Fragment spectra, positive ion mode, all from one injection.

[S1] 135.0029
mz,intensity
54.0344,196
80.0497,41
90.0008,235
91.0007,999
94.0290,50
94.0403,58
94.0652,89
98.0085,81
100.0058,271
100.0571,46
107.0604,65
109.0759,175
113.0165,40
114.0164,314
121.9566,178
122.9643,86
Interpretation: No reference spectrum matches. Formula: undetermined. Retention time: 700 s.

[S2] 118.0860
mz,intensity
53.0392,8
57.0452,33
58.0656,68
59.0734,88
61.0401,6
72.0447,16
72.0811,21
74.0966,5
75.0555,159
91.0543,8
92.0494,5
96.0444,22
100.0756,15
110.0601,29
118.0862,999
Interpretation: Ion formula C5H12NO2+; adduct and structure open. Retention time: 702 s.

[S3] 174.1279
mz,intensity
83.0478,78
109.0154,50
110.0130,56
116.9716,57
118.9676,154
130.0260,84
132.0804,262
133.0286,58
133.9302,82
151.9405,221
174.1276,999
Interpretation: [M+H]+ of C12H15N; best candidate, uncertain: 2,2,4-Trimethyl-1,2-dihydroquinoline, CC1=CC(C)(C)Nc2ccccc21. Retention time: 676 s.

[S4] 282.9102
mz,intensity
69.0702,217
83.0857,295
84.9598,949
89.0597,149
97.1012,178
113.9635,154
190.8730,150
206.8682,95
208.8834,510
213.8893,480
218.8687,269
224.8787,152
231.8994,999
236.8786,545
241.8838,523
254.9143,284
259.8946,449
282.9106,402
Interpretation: Likely inorganic or metal-containing ion. Retention time: 717 s.

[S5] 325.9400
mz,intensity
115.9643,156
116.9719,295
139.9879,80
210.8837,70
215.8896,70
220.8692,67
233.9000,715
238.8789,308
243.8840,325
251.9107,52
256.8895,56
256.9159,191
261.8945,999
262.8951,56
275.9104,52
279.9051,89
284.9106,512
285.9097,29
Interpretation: Likely inorganic or metal-containing ion. Retention time: 608 s.

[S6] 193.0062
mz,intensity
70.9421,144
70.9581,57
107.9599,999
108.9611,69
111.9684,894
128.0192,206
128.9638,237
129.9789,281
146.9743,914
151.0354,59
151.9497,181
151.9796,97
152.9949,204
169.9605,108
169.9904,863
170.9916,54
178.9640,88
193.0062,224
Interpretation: Likely inorganic or metal-containing ion. Retention time: 718 s.

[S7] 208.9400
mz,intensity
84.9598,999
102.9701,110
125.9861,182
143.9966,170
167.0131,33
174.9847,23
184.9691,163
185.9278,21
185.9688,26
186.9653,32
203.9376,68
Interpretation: Likely inorganic or metal-containing ion. Retention time: 746 s.

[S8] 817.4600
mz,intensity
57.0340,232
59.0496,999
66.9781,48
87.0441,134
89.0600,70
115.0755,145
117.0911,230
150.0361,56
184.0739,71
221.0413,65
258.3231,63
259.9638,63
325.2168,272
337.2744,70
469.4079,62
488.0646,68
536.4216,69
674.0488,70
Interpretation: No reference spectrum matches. Formula: undetermined. By mass alone: 117.0911 C6H13O2+, 115.0755 C6H11O2+, 89.0600 C4H9O2+, 87.0441 C4H7O2+, 59.0496 C3H7O+, 57.0340 C3H5O+. Retention time: 568 s.

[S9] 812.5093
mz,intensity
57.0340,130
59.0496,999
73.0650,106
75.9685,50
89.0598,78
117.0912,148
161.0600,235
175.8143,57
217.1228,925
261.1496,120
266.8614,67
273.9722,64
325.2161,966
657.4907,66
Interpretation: [M+NH4]+ of C50H66O8; best candidate, uncertain: CC(C)(C)c1cc(C(C)(CC(=O)OCCOC(=O)CC(C)(c2ccc(O)c(C(C)(C)C)c2)c2ccc(O)c(C(C)(C)C)c2)c2ccc(O)c(C(C)(C)C)c2)ccc1O. Likely class: Benzene and substituted derivatives. Retention time: 569 s.
Possible structures for C50H66O8 [M+NH4]+ (probability): CC(C)(C)c1cc(C(C)(CC(=O)OCCOC(=O)CC(C)(c2ccc(O)c(C(C)(C)C)c2)c2ccc(O)c(C(C)(C)C)c2)c2ccc(O)c(C(C)(C)C)c2)ccc1O 65%; something else 35%
Peak formulas, by exact mass: 57.0340: C3H5O+; 59.0496: C3H7O+; 73.0650: C4H9O+; 117.0912: C6H13O2+; 161.0600: C10H9O2+; 217.1228: C14H17O2+; 325.2161: C22H29O2+

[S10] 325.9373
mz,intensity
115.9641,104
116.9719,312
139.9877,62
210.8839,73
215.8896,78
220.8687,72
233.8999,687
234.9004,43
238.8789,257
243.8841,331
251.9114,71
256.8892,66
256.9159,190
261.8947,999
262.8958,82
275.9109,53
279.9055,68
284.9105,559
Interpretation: Likely inorganic or metal-containing ion. Retention time: 577 s.

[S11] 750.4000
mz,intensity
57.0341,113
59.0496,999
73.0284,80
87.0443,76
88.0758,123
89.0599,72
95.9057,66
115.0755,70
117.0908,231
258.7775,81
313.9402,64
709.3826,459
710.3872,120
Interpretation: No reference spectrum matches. Formula: undetermined. By mass alone: 117.0908 C6H13O2+, 115.0755 C6H11O2+, 89.0599 C4H9O2+, 88.0758 C4H10NO+, 87.0443 C4H7O2+, 73.0284 C3H5O2+, 59.0496 C3H7O+, 57.0341 C3H5O+. Retention time: 580 s.

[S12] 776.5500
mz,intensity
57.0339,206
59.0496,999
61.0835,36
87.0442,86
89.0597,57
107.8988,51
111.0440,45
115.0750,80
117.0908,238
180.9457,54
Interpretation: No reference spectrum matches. Formula: undetermined. By mass alone: 117.0908 C6H13O2+, 115.0750 C6H11O2+, 89.0597 C4H9O2+, 87.0442 C4H7O2+, 59.0496 C3H7O+, 57.0339 C3H5O+. Retention time: 566 s.

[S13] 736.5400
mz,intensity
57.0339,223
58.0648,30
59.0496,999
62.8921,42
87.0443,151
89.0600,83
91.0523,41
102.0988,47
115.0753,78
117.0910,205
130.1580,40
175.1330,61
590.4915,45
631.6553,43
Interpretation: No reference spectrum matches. Formula candidates: C48H70N3O3+ (77% of fragment height). By mass alone: 117.0910 C6H13O2+, 115.0753 C6H11O2+, 89.0600 C4H9O2+, 87.0443 C4H7O2+, 59.0496 C3H7O+, 57.0339 C3H5O+. Retention time: 583 s.

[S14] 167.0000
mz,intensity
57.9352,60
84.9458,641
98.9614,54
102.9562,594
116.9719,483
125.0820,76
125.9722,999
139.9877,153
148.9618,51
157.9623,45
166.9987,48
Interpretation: Likely inorganic or metal-containing ion. Retention time: 645 s.

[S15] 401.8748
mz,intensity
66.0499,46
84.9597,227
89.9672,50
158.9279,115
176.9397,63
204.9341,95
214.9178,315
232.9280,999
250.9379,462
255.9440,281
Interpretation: Likely inorganic or metal-containing ion. Retention time: 719 s.

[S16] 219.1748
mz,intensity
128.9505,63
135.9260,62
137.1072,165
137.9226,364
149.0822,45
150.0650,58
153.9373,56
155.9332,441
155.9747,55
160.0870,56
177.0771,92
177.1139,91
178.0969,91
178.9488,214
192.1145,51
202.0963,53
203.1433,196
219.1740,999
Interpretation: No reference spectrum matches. Formula: undetermined. Retention time: 565 s.

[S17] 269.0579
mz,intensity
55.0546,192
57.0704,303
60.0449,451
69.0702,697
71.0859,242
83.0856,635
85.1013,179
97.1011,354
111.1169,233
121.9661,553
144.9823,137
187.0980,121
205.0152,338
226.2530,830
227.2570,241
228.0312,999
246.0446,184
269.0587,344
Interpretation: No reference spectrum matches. Formula: undetermined. By mass alone: 83.0856 C6H11+, 71.0859 C5H11+, 69.0702 C5H9+, 60.0449 C2H6NO+, 57.0704 C4H9+, 55.0546 C4H7+. Retention time: 709 s.

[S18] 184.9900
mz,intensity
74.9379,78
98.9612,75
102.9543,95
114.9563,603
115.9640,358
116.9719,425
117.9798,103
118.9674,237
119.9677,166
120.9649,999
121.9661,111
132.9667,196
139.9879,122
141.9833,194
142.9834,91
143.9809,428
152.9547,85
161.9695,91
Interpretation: Likely inorganic or metal-containing ion. Retention time: 711 s.

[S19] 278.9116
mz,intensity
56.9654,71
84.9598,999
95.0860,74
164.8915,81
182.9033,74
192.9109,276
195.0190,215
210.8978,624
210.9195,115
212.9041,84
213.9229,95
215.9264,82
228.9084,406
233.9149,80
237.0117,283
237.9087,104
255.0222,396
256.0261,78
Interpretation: Likely inorganic or metal-containing ion. Retention time: 718 s.

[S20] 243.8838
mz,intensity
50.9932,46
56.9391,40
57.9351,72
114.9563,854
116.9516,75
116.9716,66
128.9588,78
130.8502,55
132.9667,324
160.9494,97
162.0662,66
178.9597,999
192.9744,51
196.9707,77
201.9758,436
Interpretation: Likely inorganic or metal-containing ion. Retention time: 576 s.

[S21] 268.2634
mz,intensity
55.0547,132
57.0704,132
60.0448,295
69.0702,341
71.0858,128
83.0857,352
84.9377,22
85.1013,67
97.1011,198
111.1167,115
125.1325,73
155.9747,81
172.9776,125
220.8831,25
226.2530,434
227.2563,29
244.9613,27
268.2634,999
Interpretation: Ion C17H34NO+, likely [M+H]+ of C17H33NO; structure open. Retention time: 710 s.
Possible structures for C17H33NO [M+H]+ (probability): N-[(E)-pentadec-2-enyl]acetamide, CCCCCCCCCCCCC=CCNC(C)=O 26%; something else 74%
Peak formulas, by exact mass: 55.0547: C4H7+; 57.0704: C4H9+; 60.0448: C2H6NO+; 69.0702: C5H9+; 71.0858: C5H11+; 83.0857: C6H11+; 85.1013: C6H13+; 97.1011: C7H13+; 111.1167: C8H15+; 125.1325: C9H17+; 226.2530: C15H32N+ (C2H2O lost); 268.2634: precursor

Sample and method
Source: Mus musculus
MS platform: Q Exactive
Treatment: control (no sleep deprivation)
Method: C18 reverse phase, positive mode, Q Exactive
Strain: C57BL/6N
Health: healthy
Extract: methanol-water (4:1)
Material: serum
Data set: ONR Primary - plasma
